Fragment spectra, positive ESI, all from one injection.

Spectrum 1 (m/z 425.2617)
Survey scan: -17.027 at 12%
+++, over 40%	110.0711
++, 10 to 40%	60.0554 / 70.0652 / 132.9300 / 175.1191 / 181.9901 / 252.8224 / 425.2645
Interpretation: Likely formula C18H32N8O4 ([M+H]+, ion C18H33N8O4+). Observed at 734 s. Collision energy 50.
Possible structures for C18H32N8O4 [M+H]+ (probability): histidylisoleucylarginine, CCC(C)C(NC(=O)C(N)Cc1cnc[nH]1)C(=O)NC(CCCN=C(N)N)C(=O)O, p=0.09; CC(C)CC(NC(=O)C(N)Cc1cnc[nH]1)C(=O)NC(CCCN=C(N)N)C(=O)O, p=0.04; something else, p=0.87

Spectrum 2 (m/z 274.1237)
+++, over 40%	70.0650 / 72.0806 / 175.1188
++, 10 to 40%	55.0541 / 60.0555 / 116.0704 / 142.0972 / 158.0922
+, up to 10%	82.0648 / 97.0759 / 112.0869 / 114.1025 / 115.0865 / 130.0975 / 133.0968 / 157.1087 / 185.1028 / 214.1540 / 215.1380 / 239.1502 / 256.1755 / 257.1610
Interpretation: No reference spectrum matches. No formula scored well. Low-mass fragments fit 116.0704 C5H10NO2+, 72.0806 C4H10N+, 70.0650 C4H8N+. The spectrum may be mixed. Observed at 737 s. Collision energy 50.

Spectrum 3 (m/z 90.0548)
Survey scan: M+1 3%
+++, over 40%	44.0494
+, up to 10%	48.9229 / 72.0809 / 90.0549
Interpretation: Likely formula C3H7NO2 ([M+H]+, ion C3H8NO2+). Observed at 733 s. Collision energy 50.
Possible structures for C3H7NO2 [M+H]+ (probability): Alanine, CC(N)C(=O)O, p=0.30; something else, p=0.70

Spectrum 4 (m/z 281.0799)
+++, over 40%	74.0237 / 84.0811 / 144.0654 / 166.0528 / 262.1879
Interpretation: Ion formula probably C9H17N2O6S+. Observed at 738 s. Collision energy 50.

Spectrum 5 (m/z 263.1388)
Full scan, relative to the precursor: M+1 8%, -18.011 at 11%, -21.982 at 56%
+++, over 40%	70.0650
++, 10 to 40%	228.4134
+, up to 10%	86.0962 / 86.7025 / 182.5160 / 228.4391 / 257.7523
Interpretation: Likely formula C14H18N2O3 ([M+H]+, ion C14H19N2O3+). This scan alone may not settle the call. Observed at 735 s. Collision energy 50.
Possible structures for C14H18N2O3 [M+H]+ (probability): Prolylyphenylalanine, O=C(O)C(Cc1ccccc1)NC(=O)C1CCCN1, p=0.10; something else, p=0.90

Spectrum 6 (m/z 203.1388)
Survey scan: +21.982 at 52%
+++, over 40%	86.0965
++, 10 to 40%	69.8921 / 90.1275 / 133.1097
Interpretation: Likely formula C9H18N2O3 ([M+H]+, ion C9H19N2O3+). Observed at 735 s. Collision energy 50.
Possible structures for C9H18N2O3 [M+H]+ (probability): Leu-ala, CC(C)CC(N)C(=O)NC(C)C(=O)O, p=0.42; Ala-Ile, CCC(C)C(NC(=O)C(C)N)C(=O)O, p=0.03; something else, p=0.55

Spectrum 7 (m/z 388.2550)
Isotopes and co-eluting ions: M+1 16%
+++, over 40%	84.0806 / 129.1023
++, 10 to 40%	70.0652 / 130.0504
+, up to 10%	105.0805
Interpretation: Ion formula probably C17H34N5O5+. Observed at 734 s. Collision energy 50.

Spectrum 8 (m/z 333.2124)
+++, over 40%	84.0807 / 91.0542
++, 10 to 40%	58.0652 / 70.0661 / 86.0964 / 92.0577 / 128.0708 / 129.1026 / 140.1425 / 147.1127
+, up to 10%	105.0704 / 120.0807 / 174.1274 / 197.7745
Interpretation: Ion formula probably C14H29N4O5+. This ion alone may not settle the call. The spectrum may be mixed. Observed at 737 s. Collision energy 50.

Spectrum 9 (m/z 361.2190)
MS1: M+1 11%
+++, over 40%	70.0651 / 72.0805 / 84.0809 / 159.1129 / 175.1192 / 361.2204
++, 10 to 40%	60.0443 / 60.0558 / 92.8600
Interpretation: [M+H]+ of C14H28N6O5; a weak lead is Ser-Val-Arg, CC(C)C(NC(=O)C(N)CO)C(=O)NC(CCCN=C(N)N)C(=O)O or something close to it. Observed at 738 s. Collision energy 50.
Possible structures for C14H28N6O5 [M+H]+ (probability): Ser-Val-Arg, CC(C)C(NC(=O)C(N)CO)C(=O)NC(CCCN=C(N)N)C(=O)O, p=0.51; something else, p=0.49

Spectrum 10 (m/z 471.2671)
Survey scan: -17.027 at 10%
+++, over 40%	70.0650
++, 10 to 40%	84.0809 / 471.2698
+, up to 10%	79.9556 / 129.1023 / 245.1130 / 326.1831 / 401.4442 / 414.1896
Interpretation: Ion formula probably C19H35N8O6+. Observed at 732 s. Collision energy 50.

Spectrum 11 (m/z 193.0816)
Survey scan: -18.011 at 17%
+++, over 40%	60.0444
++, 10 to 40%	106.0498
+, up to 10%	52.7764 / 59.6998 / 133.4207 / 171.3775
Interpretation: [M+H]+ of C6H12N2O5; a weak lead is H-ser-ser-oh, NC(CO)C(=O)NC(CO)C(=O)O or something close to it. Likely class: Carboxylic acids and derivatives. Observed at 734 s. Collision energy 50.
Possible structures for C6H12N2O5 [M+H]+ (probability): H-ser-ser-oh, NC(CO)C(=O)NC(CO)C(=O)O, p=0.66; something else, p=0.34

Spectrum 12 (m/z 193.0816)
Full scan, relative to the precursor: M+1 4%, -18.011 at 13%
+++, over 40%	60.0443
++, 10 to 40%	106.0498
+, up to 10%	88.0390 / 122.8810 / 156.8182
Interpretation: [M+H]+ of C6H12N2O5; a weak lead is H-ser-ser-oh, NC(CO)C(=O)NC(CO)C(=O)O or something close to it. Observed at 740 s. Collision energy 50.
Possible structures for C6H12N2O5 [M+H]+ (probability): H-ser-ser-oh, NC(CO)C(=O)NC(CO)C(=O)O, p=0.66; something else, p=0.34

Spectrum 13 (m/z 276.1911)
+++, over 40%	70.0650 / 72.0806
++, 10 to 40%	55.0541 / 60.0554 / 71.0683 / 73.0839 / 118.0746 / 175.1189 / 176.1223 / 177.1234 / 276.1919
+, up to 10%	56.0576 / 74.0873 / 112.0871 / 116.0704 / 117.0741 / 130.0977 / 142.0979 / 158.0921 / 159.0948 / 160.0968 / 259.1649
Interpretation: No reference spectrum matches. No formula scored well. Low-mass fragments fit 72.0806 C4H10N+, 70.0650 C4H8N+, 55.0541 C4H7+. The spectrum may be mixed. Observed at 740 s. Collision energy 50.

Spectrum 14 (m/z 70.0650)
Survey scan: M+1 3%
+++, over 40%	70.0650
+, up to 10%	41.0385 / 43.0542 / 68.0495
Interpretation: The ion is C4H8N+. Possibly formed in the source. Observed at 736 s. Collision energy 50.

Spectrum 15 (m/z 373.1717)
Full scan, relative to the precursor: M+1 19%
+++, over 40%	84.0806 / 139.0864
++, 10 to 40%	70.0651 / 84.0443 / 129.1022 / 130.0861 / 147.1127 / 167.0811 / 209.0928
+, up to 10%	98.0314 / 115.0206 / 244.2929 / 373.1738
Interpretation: [M+H-H2O]+ of C15H26N4O8; a weak lead is Glu-Asp-Lys, NCCCCC(NC(=O)C(CC(=O)O)NC(=O)C(N)CCC(=O)O)C(=O)O or something close to it. Observed at 732 s. Collision energy 50.
Possible structures (probability): Glu-Asp-Lys, NCCCCC(NC(=O)C(CC(=O)O)NC(=O)C(N)CCC(=O)O)C(=O)O as [M+H-H2O]+, p=0.22; PyroGlu-Asp-Lys, NCCCCC(NC(=O)C(CC(=O)O)NC(=O)C1CCC(=O)N1)C(=O)O as [M+H]+, p=0.20; something else, p=0.58

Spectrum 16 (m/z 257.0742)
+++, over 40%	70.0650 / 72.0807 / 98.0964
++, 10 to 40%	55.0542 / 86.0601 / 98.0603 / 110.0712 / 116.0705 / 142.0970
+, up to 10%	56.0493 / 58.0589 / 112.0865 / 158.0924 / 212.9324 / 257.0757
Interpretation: Ion formula probably C8H14N2NaO6+. This ion alone may not settle the call. The spectrum may be mixed. Observed at 737 s. Collision energy 50.

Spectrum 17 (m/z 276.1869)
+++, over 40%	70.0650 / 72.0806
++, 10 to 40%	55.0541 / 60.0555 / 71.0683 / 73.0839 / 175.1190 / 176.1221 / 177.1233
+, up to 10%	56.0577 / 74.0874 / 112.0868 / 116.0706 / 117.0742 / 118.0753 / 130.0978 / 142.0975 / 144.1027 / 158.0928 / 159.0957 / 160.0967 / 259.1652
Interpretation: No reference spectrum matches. No formula scored well. Low-mass fragments fit 72.0806 C4H10N+, 70.0650 C4H8N+, 55.0541 C4H7+. The spectrum may be mixed. Observed at 737 s. Collision energy 50.

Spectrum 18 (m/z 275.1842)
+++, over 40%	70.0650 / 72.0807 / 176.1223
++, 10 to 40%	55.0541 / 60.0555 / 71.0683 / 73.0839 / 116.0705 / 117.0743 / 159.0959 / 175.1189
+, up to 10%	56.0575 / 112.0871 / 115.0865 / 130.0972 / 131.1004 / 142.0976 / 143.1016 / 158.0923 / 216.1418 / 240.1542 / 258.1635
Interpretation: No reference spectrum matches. No formula scored well. Low-mass fragments fit 72.0807 C4H10N+, 70.0650 C4H8N+, 55.0541 C4H7+. The spectrum may be mixed. Observed at 739 s. Collision energy 50.

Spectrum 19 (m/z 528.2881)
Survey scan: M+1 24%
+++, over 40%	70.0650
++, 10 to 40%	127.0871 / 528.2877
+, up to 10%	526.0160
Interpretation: Likely formula C21H37N9O7 ([M+H]+, ion C21H38N9O7+). Likely class: Polypeptides. This scan alone may not settle the call. Observed at 732 s. Collision energy 50.

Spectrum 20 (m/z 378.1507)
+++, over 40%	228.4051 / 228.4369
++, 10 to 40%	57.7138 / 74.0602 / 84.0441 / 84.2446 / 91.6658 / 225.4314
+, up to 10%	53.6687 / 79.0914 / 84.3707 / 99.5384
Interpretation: The ion is C14H24N3O9+. This scan alone may not settle the call. Much of the strong signal is not assigned to this ion. Observed at 738 s. Collision energy 50.

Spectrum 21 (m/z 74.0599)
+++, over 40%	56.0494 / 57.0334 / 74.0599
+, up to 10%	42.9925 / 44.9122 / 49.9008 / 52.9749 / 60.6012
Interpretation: Likely formula C3H7NO ([M+H]+, ion C3H8NO+). Observed at 736 s. Collision energy 50.
Possible structures for C3H7NO [M+H]+ (probability): Aminoacetone, CC(=O)CN, p=0.37; Propanamide, CCC(N)=O, p=0.08; something else, p=0.55

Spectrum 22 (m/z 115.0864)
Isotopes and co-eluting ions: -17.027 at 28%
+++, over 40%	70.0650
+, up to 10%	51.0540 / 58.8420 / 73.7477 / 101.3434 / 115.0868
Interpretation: Likely formula C5H10N2O ([M+H]+, ion C5H11N2O+). This scan alone may not settle the call. Observed at 736 s. Collision energy 50.
Possible structures for C5H10N2O [M+H]+ (probability): prolinamide, NC(=O)C1CCCN1, p=0.29; something else, p=0.71

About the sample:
Species: Escherichia coli
Instrument: Thermo Orbitrap Exploris 240
Sample: material: culture supernatant; time: 0 h; strain: clinical isolate; dose: 4x MIC
Study: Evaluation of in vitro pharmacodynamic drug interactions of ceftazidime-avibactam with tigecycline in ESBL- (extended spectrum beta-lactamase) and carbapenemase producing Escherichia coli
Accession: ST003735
